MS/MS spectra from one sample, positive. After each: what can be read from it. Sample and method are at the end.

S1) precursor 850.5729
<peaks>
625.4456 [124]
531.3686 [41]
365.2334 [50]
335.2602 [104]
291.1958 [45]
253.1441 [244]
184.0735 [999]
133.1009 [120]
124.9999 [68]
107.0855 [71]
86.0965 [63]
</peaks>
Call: By mass alone: 133.1009 C10H13+, 107.0855 C8H11+, 86.0965 C5H12N+. Formula: undetermined. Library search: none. Retention 5.7 min.

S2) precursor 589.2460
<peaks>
589.2449 [999] [C35H33N4O5+ (precursor)]
546.8475 [11]
530.2339 [20]
529.2242 [137] [C33H29N4O3+ (loss of C2H4O2)]
525.2153 [12] [C30H29N4O5+ (loss of C5H4)]
501.2300 [11] [C32H29N4O2+ (loss of C3H4O3)]
485.2354 [145]
471.2149 [41] [C28H29N3O4+•]
470.2101 [12]
457.2398 [18] [C31H29N4+]
250.1336 [11] [C16H16N3+]
210.1738 [10]
135.9258 [10]
91.9120 [17]
</peaks>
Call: Tentative composition C35H33N4O5+. (p = 0.54). Retention 5.8 min.
Chance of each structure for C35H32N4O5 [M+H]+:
- C=CC1=C(C)c2cc3[nH]c(c(C=CC(=O)O)c3C)c3c4nc(cc5[nH]c(cc1n2)c(C)c5CC)C(C)=C4C(=O)C3C(=O)OC (0.27)
- not listed (0.73)

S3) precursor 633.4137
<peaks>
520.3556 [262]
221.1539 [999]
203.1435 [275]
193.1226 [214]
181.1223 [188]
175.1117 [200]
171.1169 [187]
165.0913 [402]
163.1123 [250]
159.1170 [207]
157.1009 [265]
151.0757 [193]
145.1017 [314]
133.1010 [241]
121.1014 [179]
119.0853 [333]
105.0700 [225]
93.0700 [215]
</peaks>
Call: By mass alone: 171.1169 C13H15+, 163.1123 C11H15O+, 159.1170 C12H15+, 157.1009 C12H13+, 151.0757 C9H11O2+, 145.1017 C11H13+, 133.1010 C10H13+, 121.1014 C9H13+, 119.0853 C9H11+, 105.0700 C8H9+, 93.0700 C7H9+. Candidate ion formulas, none certain: C40H57O6+ 0.16. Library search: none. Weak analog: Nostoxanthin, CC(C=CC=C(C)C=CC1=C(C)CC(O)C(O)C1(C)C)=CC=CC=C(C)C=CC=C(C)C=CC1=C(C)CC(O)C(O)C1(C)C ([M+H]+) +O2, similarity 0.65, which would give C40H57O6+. Retention 5.7 min.

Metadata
Species: Cucumis melo
Mass spectrometer: Q Exactive
Material: leaf 3
Treatment: Pseudomonas 1606
Project: bacterized plants
